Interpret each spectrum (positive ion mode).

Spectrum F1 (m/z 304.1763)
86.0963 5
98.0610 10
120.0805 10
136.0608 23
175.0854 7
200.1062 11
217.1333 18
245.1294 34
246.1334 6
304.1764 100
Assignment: Likely N=C(N)NCCCC1NC(=O)C(Cc2ccccc2)NC1=O or a close isomer (C15H21N5O2, [M+H]+). Estimated probability 0.71. It comes off at 0.7 min.
Structure candidates for C15H21N5O2 [M+H]+, most likely first: N=C(N)NCCCC1NC(=O)C(Cc2ccccc2)NC1=O (0.71); none of these (0.29)

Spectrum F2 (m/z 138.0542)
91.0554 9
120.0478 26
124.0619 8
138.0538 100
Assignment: Tentative composition C7H8NO2+. A better scan would help confirm this. It comes off at 1.1 min.

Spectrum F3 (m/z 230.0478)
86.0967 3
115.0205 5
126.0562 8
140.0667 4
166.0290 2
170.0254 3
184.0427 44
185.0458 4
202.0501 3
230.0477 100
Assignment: Losses from the precursor: CH2O2 to 184.0427. Likely formula C9H11NO4S ([M+H]+, ion C9H12NO4S+). A better scan would help confirm this. Estimated probability 0.74. It comes off at 0.6 min.
Structure candidates for C9H11NO4S [M+H]+, most likely first: CC1=C(C)C(=O)N(C(CS)C(=O)O)C1=O (in silico) (0.06); CC1=C(O)C(=O)C2(C)SCC(C(=O)O)N12 (0.04); none of these (0.90)

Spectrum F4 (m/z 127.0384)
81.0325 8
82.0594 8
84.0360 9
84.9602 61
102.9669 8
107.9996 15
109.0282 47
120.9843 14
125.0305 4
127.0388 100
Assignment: Losses from the precursor: H2O to 109.0282, CH2O2 to 81.0325. Tentative composition C6H7O3+. A better scan would help confirm this. It comes off at 1.2 min.

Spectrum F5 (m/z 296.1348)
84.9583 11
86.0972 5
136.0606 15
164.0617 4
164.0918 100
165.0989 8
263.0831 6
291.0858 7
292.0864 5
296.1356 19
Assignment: Losses from the precursor: C5H8O4 to 164.0918. [M+H]+ of C12H17N5O4; a weak lead is n6-ethyladenosine, CCNc1ncnc2c1ncn2C1OC(CO)C(O)C1O or something close to it. Estimated probability 0.58. It comes off at 1.0 min.
Structure candidates for C12H17N5O4 [M+H]+, most likely first: n6-ethyladenosine, CCNc1ncnc2c1ncn2C1OC(CO)C(O)C1O (0.20); N6,N6-Dimethyladenosine, CN(C)c1ncnc2c1ncn2C1OC(CO)C(O)C1O (0.08); none of these (0.72)

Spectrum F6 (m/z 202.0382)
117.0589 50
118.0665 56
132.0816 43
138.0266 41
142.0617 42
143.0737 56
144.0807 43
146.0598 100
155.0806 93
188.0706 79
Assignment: No formula scored well. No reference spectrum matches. It comes off at 0.9 min.

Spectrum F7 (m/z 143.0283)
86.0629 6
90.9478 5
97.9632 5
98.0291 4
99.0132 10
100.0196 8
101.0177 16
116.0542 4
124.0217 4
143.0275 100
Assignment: Losses from the precursor: C2H2O to 101.0177. Tentative composition C5H7N2OS+. A better scan would help confirm this. It comes off at 0.9 min.

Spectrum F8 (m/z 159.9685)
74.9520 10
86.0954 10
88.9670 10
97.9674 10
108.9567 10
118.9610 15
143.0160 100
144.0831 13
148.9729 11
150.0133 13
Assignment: No formula scored well. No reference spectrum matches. It comes off at 1.1 min.

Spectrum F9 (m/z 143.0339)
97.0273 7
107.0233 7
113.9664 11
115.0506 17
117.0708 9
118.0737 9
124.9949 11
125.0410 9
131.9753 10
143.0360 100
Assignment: Losses from the precursor: CH2O2 to 97.0273. No formula scored well. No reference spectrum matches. It comes off at 0.8 min.

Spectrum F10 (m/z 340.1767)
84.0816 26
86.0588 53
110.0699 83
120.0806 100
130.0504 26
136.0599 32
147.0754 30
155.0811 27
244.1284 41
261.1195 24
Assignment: Tentatively Alogliptin, Cn1c(=O)cc(N2CCCC(N)C2)n(Cc2ccccc2C#N)c1=O (C18H21N5O2, [M+H]+). A better scan would help confirm this. Estimated probability 0.55. It comes off at 0.7 min.
Structure candidates for C18H21N5O2 [M+H]+, most likely first: Alogliptin, Cn1c(=O)cc(N2CCCC(N)C2)n(Cc2ccccc2C#N)c1=O (0.55); none of these (0.45)

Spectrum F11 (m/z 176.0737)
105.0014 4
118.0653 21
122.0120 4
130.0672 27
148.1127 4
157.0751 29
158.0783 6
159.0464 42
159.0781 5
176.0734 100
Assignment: Losses from the precursor: NH3 to 159.0464, CH2O2 to 130.0672. Tentative composition C7H14NO2S+. Estimated probability 0.65. It comes off at 0.7 min.
Structure candidates for C7H13NO2S [M+H]+, most likely first: 2-propyl-1,3-thiazolidine-4-carboxylic acid, CCCC1NC(C(=O)O)CS1 (0.08); 2-amino-3-but-3-enylsulfanylpropanoic acid, C=CCCSCC(N)C(=O)O (0.04); none of these (0.88)

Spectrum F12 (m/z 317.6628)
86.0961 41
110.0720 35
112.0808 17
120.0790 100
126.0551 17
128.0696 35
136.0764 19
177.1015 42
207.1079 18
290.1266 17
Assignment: Fragments with one fitting formula: 86.0961 C5H12N+. No formula scored well. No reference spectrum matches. It comes off at 1.0 min.

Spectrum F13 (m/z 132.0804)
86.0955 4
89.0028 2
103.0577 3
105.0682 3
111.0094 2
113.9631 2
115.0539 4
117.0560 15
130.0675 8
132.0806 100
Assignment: Losses from the precursor: NH3 to 115.0539, HCN to 105.0682. The ion is C9H10N+. A better scan would help confirm this. It comes off at 0.8 min.

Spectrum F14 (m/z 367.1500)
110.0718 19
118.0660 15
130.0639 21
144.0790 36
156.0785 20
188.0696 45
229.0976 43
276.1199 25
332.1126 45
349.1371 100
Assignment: Losses from the precursor: H2O to 349.1371, H2O + NH3 to 332.1126. Likely 1-beta-D-Glucopyranosyl-L-tryptophan, NC(Cc1cn(C2OC(CO)C(O)C(O)C2O)c2ccccc12)C(=O)O or a close isomer (C17H22N2O7, [M+H]+). Estimated probability 0.78. It comes off at 0.7 min.
Structure candidates for C17H22N2O7 [M+H]+, most likely first: Tryptophan 2-C-mannoside, NC(Cc1c(C2OC(CO)C(O)C(O)C2O)[nH]c2ccccc12)C(=O)O (0.30); 1-beta-D-Glucopyranosyl-L-tryptophan, NC(Cc1cn(C2OC(CO)C(O)C(O)C2O)c2ccccc12)C(=O)O (0.22); O=C(O)C1Cc2c([nH]c3ccccc23)C(C(O)C(O)C(O)C(O)CO)N1 (0.03); none of these (0.45)

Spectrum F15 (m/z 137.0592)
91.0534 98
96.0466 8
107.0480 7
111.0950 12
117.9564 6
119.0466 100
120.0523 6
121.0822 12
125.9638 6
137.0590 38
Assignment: Losses from the precursor: CH2O2 to 91.0534. The ion is C8H9O2+. A better scan would help confirm this. It comes off at 0.9 min.

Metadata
Study organism: Homo sapiens
MS platform: maXis
Strain: Propionibacterium acnes HL013PA1
Method: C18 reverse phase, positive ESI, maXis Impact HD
Material: culture supernatant
Setting: anaerobic
Medium: reinforced clostridial medium
Extract: SPE, 100% methanol elution
Data set: HMP cultures full set
